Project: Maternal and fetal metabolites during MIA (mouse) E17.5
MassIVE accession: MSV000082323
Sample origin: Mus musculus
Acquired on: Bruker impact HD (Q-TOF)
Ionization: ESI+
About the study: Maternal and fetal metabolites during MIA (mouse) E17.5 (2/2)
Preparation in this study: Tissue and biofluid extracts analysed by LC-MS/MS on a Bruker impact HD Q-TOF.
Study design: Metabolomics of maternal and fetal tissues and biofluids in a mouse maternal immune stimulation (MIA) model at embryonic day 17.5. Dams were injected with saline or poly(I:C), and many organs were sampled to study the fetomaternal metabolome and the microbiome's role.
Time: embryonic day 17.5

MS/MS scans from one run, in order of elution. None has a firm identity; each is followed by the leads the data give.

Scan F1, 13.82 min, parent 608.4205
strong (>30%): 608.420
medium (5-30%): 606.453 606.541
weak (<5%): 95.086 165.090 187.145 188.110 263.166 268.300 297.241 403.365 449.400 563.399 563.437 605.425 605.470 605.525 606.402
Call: Best ion formula, uncertain: C36H60NNaO3P+. Another ion of the same compound would help confirm this.

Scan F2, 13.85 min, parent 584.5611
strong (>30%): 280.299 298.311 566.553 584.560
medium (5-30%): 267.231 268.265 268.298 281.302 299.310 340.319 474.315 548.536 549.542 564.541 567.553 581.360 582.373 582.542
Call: The ion is C36H74NO4+. This scan alone may not settle the call.

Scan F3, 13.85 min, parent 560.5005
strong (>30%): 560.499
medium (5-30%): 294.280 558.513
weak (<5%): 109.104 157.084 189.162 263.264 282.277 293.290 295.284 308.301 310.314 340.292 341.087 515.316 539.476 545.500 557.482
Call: The ion is C34H67NNaO3+. Another ion of the same compound would help confirm this.

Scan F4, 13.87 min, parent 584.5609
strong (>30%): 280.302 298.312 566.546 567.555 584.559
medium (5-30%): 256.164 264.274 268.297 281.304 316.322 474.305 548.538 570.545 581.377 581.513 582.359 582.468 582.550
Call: Precursor loses 2 H2O to 548.538. The ion is C36H74NO4+.

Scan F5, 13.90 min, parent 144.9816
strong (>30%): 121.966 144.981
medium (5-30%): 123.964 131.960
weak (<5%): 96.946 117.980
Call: Reads as inorganic or metal-containing ion.

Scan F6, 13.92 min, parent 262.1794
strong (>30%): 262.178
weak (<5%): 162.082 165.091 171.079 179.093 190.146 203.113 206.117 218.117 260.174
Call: Precursor loses C4H8 to 206.117. Best ion formula, uncertain: C16H24NO2+.

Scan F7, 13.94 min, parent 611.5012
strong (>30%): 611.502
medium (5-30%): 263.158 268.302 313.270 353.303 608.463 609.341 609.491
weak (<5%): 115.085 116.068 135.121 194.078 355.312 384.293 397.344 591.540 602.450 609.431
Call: Low-mass fragments fit 115.085 C5H11N2O+. No formula scored well. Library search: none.

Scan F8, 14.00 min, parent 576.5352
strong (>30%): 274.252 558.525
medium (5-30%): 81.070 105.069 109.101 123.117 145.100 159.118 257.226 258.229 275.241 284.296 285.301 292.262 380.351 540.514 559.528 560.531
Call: Precursor loses H2O to 558.525. Best ion formula, uncertain: C37H70NO3+.

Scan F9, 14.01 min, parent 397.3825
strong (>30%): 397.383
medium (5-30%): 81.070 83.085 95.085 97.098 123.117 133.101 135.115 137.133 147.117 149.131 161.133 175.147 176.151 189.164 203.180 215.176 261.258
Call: The ion is C29H49+.

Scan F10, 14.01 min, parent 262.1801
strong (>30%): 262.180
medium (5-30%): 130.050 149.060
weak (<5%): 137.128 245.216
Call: Best ion formula, uncertain: C16H24NO2+. This scan alone may not settle the call.

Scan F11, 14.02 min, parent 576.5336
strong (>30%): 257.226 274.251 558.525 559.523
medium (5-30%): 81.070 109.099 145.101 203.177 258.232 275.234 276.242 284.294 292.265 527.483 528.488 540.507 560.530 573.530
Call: Best ion formula, uncertain: C37H70NO3+. This scan alone may not settle the call.

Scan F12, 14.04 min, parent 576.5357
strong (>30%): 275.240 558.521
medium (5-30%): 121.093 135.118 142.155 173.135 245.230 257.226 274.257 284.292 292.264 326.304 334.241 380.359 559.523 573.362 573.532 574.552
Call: A weak lead: Cer 37:3;O2, C37H69NO3, [M+H]+.

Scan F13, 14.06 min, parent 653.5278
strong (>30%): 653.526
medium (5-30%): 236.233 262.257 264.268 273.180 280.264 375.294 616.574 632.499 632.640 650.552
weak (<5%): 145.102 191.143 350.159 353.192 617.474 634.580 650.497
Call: No formula scored well. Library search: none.

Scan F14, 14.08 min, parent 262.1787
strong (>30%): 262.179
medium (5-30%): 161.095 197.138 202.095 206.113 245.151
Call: Precursor loses NH3 to 245.151. Best ion formula, uncertain: C16H24NO2+. This scan alone may not settle the call.

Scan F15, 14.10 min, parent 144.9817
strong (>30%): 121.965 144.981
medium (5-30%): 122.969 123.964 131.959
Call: Reads as inorganic or metal-containing ion.

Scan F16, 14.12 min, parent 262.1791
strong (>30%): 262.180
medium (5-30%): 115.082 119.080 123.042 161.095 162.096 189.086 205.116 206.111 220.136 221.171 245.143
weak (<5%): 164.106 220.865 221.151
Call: Best ion formula, uncertain: C16H24NO2+. This scan alone may not settle the call.

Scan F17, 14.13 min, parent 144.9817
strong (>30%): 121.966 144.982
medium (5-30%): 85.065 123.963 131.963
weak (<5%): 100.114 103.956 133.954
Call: Reads as inorganic or metal-containing ion.

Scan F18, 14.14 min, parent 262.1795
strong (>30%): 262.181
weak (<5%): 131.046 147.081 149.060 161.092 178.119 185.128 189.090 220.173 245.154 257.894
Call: Precursor loses NH3 to 245.154. The ion is C16H24NO2+.

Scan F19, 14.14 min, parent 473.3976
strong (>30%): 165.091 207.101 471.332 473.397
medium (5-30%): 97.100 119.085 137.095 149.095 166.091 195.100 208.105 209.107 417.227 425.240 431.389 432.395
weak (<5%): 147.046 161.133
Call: [M+H]+ of C31H52O3: alpha-TOCHOPHERYL ACETATE, CC(=O)Oc1c(C)c(C)c2c(c1C)CCC(C)(CCCC(C)CCCC(C)CCCC(C)C)O2, or an isomer much like it. Class: Prenol lipids. This scan alone may not settle the call.
Ranked candidates for C31H52O3 [M+H]+: alpha-TOCHOPHERYL ACETATE, CC(=O)Oc1c(C)c(C)c2c(c1C)CCC(C)(CCCC(C)CCCC(C)CCCC(C)C)O2, p=0.32; CCC1COc2c(C)c(C)c(OC(C)=O)c(C)c2C1CCC(C)CCCC(C)CCCC(C)C, p=0.08; CCCCCCCCCCCCCCCCC1(C)CCc2c(C)c(OC(C)=O)c(C)c(C)c2O1, p=0.06; something else, p=0.54

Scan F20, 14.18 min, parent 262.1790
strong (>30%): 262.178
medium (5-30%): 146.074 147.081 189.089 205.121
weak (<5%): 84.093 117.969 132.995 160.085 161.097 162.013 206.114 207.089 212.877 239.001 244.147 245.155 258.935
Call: Best ion formula, uncertain: C16H24NO2+. This scan alone may not settle the call.

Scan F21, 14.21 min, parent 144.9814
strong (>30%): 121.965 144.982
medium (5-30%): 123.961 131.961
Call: Reads as inorganic or metal-containing ion.

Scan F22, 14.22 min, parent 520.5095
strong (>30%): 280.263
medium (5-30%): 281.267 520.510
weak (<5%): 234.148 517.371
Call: Ranked ion formulas (unconfirmed): C34H66NO2+ (43% of fragment height). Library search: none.

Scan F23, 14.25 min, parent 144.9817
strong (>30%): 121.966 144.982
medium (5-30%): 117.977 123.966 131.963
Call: Reads as inorganic or metal-containing ion.

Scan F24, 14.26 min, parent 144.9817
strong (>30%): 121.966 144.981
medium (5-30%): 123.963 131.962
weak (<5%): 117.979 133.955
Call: Reads as inorganic or metal-containing ion.

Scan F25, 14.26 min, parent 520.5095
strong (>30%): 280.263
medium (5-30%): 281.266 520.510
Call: Ranked ion formulas (unconfirmed): C34H66NO2+ (31% of fragment height). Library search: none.
